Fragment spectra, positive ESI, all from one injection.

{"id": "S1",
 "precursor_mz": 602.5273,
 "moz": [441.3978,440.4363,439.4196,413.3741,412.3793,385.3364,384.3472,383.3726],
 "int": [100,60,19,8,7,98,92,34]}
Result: Tentative composition C35H70NO6+. What was isolated is the M+2 isotope of that ion. Retention time: 22.2 min.

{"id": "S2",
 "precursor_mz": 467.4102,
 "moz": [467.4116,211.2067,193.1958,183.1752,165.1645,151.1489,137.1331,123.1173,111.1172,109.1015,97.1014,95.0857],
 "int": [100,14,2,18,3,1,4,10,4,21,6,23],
 "ion": ["precursor","C14H27O+","C14H25+","C12H23O+","C12H21+","C11H19+","C10H17+","C9H15+","C8H15+","C8H13+","C7H13+","C7H11+"]}
Result: Tentative composition C29H55O4+. Estimated probability 0.66. Retention time: 25.0 min.

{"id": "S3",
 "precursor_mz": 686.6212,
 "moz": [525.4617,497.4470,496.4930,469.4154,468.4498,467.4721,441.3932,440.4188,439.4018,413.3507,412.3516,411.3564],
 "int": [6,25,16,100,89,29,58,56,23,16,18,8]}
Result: Ion formula C41H82NO6+; adduct and structure open. What was isolated is the M+2 isotope of that ion. Retention time: 25.1 min.

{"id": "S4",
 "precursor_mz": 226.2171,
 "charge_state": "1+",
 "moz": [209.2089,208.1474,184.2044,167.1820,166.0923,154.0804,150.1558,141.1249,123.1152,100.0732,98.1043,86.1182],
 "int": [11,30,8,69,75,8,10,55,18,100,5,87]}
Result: Ion formula C14H28NO+; adduct and structure open. A better scan would help confirm this. Much of the strong signal is not assigned to this ion. Retention time: 24.0 min.

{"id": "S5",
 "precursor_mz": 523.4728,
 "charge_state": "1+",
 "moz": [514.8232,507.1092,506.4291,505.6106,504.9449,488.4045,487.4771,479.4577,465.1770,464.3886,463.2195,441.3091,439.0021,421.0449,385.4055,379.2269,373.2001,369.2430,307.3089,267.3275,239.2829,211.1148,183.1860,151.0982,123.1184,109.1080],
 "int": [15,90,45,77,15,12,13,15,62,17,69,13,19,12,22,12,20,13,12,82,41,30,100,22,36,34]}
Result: Ion formula C33H63O4+; adduct and structure open. A better scan would help confirm this. Retention time: 25.3 min.

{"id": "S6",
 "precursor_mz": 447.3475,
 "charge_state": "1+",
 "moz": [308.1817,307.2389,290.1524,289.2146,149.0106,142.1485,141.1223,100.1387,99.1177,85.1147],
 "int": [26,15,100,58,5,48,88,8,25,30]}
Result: Tentative composition C28H47O4+. Much of the strong signal is not assigned to this ion. Retention time: 24.2 min.

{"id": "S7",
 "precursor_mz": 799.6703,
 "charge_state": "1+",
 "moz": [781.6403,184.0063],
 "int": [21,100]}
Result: Ion formula C46H92N2O6P+; adduct and structure open. A better scan would help confirm this. Retention time: 22.5 min.

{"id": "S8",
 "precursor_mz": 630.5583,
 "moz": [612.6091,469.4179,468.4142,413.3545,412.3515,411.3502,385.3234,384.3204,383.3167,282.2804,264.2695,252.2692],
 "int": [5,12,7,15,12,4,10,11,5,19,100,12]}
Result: Tentative composition C37H74NO6+. What was isolated is the M+2 isotope of that ion. Estimated probability 0.82. Retention time: 23.4 min.

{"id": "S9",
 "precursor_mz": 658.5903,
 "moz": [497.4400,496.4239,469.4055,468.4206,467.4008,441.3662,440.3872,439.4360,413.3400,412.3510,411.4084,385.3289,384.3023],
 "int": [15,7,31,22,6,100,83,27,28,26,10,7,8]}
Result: Tentative composition C39H78NO6+. What was isolated is the M+2 isotope of that ion. Retention time: 24.3 min.

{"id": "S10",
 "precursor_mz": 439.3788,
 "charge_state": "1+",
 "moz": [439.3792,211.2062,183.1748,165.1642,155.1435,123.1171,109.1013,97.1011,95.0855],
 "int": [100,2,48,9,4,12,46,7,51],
 "ion": ["precursor","C14H27O+","C12H23O+","C12H21+","C10H19O+","C9H15+","C8H13+","C7H13+","C7H11+"]}
Result: Tentative composition C27H51O4+. Likely class: Glycerolipids. Estimated probability 0.80. Retention time: 24.2 min.

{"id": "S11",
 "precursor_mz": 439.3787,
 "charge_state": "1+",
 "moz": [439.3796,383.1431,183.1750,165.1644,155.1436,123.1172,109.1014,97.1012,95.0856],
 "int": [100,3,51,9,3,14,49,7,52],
 "ion": ["precursor","","C12H23O+","C12H21+","C10H19O+","C9H15+","C8H13+","C7H13+","C7H11+"]}
Result: Tentative composition C27H51O4+. Estimated probability 0.80. Retention time: 25.1 min.

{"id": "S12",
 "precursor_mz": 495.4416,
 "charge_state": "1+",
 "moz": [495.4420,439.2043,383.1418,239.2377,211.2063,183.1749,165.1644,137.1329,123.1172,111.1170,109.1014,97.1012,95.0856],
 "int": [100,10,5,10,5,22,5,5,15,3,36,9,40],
 "ion": ["precursor","","","C16H31O+","C14H27O+","C12H23O+","C12H21+","C10H17+","C9H15+","C8H15+","C8H13+","C7H13+","C7H11+"]}
Result: Tentative composition C31H59O4+. Retention time: 24.4 min.

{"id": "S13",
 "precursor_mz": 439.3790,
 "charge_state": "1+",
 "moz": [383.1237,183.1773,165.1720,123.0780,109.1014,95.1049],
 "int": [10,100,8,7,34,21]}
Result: Tentative composition C27H51O4+. A better scan would help confirm this. Retention time: 22.2 min.

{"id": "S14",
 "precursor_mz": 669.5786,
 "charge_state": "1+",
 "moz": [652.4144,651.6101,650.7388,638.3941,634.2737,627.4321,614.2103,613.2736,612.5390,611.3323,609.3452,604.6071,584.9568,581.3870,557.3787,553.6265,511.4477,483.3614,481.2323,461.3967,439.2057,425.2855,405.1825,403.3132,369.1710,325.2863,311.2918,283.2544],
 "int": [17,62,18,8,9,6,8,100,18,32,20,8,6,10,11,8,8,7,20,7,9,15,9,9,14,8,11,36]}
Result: Ion formula C39H77N2O6+; adduct and structure open. Another ion of the same compound would help confirm this. Retention time: 23.3 min.

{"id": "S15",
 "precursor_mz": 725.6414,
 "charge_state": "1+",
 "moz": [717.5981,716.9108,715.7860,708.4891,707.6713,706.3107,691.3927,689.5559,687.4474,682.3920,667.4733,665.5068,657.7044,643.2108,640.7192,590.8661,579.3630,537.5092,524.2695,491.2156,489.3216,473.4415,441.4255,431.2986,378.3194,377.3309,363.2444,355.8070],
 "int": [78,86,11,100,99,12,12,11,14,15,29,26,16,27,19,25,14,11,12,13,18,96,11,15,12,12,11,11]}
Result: Ion formula C43H85N2O6+; adduct and structure open. Another ion of the same compound would help confirm this. Retention time: 25.1 min.

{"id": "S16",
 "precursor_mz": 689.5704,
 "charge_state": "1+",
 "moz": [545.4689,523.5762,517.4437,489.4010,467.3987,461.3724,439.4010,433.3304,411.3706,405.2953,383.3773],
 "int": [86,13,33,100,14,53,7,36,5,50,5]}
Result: Ion formula C41H78NaO6+; adduct and structure open. A better scan would help confirm this. Retention time: 25.2 min.

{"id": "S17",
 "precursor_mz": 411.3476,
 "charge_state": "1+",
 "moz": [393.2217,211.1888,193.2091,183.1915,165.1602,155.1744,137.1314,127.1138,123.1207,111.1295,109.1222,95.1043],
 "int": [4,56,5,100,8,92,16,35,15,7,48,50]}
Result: Ion formula C25H47O4+; adduct and structure open. A better scan would help confirm this. Retention time: 23.3 min.

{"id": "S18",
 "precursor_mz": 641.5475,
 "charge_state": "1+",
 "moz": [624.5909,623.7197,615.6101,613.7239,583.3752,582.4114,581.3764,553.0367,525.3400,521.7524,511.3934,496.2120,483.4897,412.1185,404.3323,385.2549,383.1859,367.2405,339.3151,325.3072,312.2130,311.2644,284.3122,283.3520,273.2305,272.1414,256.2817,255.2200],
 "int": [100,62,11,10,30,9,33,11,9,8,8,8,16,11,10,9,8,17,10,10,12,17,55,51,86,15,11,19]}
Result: Tentative composition C37H73N2O6+. Another ion of the same compound would help confirm this. Retention time: 22.2 min.

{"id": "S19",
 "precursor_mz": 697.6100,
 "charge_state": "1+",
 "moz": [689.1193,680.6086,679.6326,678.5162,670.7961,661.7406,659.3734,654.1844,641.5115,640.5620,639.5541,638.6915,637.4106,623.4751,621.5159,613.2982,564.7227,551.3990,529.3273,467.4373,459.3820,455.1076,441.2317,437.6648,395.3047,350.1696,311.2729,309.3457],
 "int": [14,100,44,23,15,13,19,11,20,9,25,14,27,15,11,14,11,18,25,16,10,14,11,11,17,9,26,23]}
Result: Ion formula C41H81N2O6+; adduct and structure open. Another ion of the same compound would help confirm this. Retention time: 24.3 min.

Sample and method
Acquired on: LTQ Velos ETD
Preparation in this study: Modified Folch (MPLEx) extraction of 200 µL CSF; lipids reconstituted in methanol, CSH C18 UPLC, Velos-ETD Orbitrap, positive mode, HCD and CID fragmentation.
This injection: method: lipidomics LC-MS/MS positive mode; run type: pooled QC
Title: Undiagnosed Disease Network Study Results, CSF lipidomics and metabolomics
